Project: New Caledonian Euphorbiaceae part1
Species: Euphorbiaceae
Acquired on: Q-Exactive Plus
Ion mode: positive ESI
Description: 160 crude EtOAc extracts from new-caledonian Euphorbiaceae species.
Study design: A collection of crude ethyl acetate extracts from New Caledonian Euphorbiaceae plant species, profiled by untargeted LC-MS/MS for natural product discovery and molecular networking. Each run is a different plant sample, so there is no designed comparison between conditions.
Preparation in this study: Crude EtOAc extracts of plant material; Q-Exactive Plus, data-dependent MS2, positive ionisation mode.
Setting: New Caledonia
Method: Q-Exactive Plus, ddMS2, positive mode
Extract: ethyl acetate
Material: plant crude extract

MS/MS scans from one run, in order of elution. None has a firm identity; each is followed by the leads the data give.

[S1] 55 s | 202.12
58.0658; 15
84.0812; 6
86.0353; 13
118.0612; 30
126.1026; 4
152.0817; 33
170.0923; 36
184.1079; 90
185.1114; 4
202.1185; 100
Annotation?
Low-mass fragments fit 170.0923 C7H12N3O2+, 84.0812 C5H10N+, 58.0658 C3H8N+.

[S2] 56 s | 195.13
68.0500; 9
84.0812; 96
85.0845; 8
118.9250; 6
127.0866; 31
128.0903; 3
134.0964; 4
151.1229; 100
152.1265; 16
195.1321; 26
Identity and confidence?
Not annotated.

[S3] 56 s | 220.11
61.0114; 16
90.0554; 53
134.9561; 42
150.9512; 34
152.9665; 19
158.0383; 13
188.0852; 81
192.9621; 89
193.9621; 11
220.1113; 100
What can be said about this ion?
Low-mass fragments fit 90.0554 C3H8NO2+.

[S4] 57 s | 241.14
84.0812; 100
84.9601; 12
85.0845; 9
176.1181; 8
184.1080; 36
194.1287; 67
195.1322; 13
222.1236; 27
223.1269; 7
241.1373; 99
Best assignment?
No annotation.

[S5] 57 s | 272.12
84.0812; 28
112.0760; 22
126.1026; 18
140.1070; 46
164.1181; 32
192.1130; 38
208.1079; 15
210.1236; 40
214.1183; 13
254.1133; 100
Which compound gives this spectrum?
Low-mass fragments fit 112.0760 C6H10NO+.

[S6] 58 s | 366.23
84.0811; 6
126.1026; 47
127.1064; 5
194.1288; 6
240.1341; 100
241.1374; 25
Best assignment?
Low-mass fragments fit 84.0811 C5H10N+.

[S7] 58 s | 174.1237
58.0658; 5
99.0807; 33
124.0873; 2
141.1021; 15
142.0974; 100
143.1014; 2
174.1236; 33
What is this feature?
Low-mass fragments fit 142.0974 C6H12N3O+, 99.0807 C6H11O+.

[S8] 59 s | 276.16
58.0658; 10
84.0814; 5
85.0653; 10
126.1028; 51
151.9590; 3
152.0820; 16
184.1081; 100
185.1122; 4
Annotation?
Low-mass fragments fit 85.0653 C5H9O+, 84.0814 C5H10N+, 58.0658 C3H8N+.

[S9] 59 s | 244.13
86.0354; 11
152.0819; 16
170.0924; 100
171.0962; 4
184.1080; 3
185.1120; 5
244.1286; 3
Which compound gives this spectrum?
Low-mass fragments fit 170.0924 C7H12N3O2+, 152.0819 C7H10N3O+.

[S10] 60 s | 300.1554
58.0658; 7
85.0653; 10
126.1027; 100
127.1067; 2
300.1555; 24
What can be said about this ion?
Low-mass fragments fit 85.0653 C5H9O+, 58.0658 C3H8N+.

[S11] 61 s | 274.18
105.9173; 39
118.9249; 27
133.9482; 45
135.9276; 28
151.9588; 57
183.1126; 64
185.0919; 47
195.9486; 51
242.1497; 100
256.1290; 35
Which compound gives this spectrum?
Not annotated.

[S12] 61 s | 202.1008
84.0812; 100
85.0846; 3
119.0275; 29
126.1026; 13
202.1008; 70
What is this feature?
Low-mass fragments fit 84.0812 C5H10N+. Often a marker: 84.0812 (lysine or pipecolate immonium); isomers are possible.

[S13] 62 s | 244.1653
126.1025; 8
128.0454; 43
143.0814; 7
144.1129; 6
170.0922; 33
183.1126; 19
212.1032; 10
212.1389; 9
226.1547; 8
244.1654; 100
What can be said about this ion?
Low-mass fragments fit 170.0922 C7H12N3O2+, 144.1129 C6H14N3O+, 143.0814 C6H11N2O2+.

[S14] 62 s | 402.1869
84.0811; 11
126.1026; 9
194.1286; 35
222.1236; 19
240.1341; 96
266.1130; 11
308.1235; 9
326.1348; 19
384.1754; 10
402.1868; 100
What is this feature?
Low-mass fragments fit 84.0811 C5H10N+.

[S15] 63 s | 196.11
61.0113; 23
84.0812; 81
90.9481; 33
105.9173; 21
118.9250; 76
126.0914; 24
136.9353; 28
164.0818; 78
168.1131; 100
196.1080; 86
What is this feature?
Low-mass fragments fit 84.0812 C5H10N+. Often a marker: 84.0812 (lysine or pipecolate immonium); isomers are possible.

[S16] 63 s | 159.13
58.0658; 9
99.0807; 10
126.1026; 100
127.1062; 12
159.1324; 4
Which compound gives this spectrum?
Not annotated.

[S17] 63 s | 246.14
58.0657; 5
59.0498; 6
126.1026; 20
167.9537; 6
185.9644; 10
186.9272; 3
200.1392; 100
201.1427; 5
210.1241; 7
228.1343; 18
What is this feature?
Unassigned.

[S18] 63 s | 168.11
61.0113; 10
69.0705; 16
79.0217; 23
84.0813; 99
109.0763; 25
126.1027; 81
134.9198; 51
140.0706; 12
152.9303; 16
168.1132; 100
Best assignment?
Low-mass fragments fit 84.0813 C5H10N+, 69.0705 C5H9+. Often a marker: 84.0813 (lysine or pipecolate immonium); isomers are possible.

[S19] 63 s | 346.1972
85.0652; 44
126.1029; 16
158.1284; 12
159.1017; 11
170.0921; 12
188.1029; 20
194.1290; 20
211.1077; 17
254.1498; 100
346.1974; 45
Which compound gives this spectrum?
Low-mass fragments fit 170.0921 C7H12N3O2+, 159.1017 C8H15O3+, 158.1284 C7H16N3O+, 85.0652 C5H9O+.

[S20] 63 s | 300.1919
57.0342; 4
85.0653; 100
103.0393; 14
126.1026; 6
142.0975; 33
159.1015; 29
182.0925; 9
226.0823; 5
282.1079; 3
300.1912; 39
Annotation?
Low-mass fragments fit 159.1015 C8H15O3+, 142.0975 C6H12N3O+, 103.0393 C4H7O3+, 85.0653 C5H9O+.

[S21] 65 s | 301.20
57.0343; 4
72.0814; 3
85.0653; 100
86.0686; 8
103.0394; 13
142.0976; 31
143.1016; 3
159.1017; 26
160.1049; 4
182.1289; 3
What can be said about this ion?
Low-mass fragments fit 159.1017 C8H15O3+, 142.0976 C6H12N3O+, 103.0394 C4H7O3+, 85.0653 C5H9O+.

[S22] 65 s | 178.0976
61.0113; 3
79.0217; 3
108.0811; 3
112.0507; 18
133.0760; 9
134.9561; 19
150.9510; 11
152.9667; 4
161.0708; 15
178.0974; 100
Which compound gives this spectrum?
Low-mass fragments fit 133.0760 C8H9N2+, 112.0507 C4H6N3O+, 108.0811 C7H10N+.

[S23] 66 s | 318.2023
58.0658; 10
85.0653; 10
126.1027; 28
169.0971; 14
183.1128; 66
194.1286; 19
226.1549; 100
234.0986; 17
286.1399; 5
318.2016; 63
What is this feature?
Low-mass fragments fit 85.0653 C5H9O+, 58.0658 C3H8N+.

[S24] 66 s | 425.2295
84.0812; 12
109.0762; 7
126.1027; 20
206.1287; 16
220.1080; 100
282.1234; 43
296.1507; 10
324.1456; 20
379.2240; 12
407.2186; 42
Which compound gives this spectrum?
Low-mass fragments fit 109.0762 C6H9N2+, 84.0812 C5H10N+.

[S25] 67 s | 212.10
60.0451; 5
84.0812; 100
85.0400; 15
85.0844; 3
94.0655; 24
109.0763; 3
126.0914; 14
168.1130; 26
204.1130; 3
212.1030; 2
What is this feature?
Low-mass fragments fit 85.0400 C3H5N2O+, 84.0812 C5H10N+, 60.0451 C2H6NO+. Often a marker: 84.0812 (lysine or pipecolate immonium); isomers are possible.

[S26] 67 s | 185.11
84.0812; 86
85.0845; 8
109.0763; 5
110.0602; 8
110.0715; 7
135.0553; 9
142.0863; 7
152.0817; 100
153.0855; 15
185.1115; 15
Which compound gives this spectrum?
Low-mass fragments fit 84.0812 C5H10N+. Often a marker: 84.0812 (lysine or pipecolate immonium); isomers are possible.

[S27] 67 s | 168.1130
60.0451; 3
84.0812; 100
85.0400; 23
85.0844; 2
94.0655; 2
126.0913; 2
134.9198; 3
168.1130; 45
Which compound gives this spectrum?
Low-mass fragments fit 85.0400 C3H5N2O+, 84.0812 C5H10N+. Often a marker: 84.0812 (lysine or pipecolate immonium); isomers are possible.

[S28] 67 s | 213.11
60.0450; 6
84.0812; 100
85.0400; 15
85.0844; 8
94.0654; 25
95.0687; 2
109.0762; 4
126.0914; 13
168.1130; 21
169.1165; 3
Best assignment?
Low-mass fragments fit 168.1130 C8H14N3O+, 94.0654 C6H8N+, 84.0812 C5H10N+, 60.0450 C2H6NO+. Often a marker: 84.0812 (lysine or pipecolate immonium); isomers are possible.

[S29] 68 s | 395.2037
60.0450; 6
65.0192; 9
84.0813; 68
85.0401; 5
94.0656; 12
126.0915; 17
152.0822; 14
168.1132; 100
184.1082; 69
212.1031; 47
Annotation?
Low-mass fragments fit 168.1132 C8H14N3O+, 152.0822 C7H10N3O+, 94.0656 C6H8N+, 85.0401 C3H5N2O+, 84.0813 C5H10N+, 60.0450 C2H6NO+. Often a marker: 84.0813 (lysine or pipecolate immonium); isomers are possible.

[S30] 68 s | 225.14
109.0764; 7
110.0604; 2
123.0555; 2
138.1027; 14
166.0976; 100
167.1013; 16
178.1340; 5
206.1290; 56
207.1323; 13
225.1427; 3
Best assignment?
Unknown.

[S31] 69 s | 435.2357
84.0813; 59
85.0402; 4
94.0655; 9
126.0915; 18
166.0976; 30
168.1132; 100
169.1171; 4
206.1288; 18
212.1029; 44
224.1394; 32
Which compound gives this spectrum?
Low-mass fragments fit 168.1132 C8H14N3O+, 166.0976 C8H12N3O+, 94.0655 C6H8N+, 84.0813 C5H10N+. Often a marker: 84.0813 (lysine or pipecolate immonium); isomers are possible.

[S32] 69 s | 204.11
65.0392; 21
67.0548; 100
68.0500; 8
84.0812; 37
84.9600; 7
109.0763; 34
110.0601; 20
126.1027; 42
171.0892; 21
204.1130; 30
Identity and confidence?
Low-mass fragments fit 110.0601 C6H8NO+, 109.0763 C6H9N2+, 84.0812 C5H10N+, 68.0500 C4H6N+, 67.0548 C5H7+, 65.0392 C5H5+. Often a marker: 84.0812 (lysine or pipecolate immonium); isomers are possible.

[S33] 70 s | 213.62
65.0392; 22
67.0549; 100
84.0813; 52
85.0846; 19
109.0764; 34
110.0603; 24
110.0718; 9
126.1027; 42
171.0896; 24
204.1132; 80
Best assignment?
Not annotated.

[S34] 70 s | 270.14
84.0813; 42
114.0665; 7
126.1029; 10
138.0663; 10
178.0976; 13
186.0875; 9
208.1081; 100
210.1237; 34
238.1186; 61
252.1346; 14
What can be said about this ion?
Low-mass fragments fit 138.0663 C6H8N3O+, 114.0665 C4H8N3O+.
